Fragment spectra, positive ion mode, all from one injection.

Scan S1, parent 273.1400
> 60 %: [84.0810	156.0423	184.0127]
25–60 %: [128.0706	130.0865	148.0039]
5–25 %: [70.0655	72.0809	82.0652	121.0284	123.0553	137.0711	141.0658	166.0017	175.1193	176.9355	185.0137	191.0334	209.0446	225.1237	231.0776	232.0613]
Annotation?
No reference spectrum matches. No confident formula. Fragments with one fitting formula: 137.0711 C7H9N2O+, 130.0865 C6H12NO2+, 84.0810 C5H10N+, 82.0652 C5H8N+, 70.0655 C4H8N+. Retention 14 s.

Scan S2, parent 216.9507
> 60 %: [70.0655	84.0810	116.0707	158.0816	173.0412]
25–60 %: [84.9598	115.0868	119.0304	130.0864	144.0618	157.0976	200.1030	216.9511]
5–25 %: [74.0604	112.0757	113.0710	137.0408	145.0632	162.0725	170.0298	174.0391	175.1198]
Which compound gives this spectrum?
Likely inorganic or metal-containing ion. This scan alone may not settle the call. Retention 14 s.

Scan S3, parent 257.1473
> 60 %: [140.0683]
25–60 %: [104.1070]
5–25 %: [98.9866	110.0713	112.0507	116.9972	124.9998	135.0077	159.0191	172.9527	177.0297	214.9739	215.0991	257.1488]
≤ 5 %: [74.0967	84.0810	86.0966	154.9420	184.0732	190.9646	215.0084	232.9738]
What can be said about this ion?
Composition C10H22N2NaO4+; not identified further. This scan alone may not settle the call. Retention 15 s.

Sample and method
Organism: Mus musculus
Acquired on: Q Exactive
Preparation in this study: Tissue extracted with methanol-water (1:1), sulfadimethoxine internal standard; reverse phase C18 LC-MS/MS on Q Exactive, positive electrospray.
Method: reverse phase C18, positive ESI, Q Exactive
Extract: methanol-water (1:1)
Dataset: ABX 3D Mouse Plates 1-16
Tags: 3DMouse
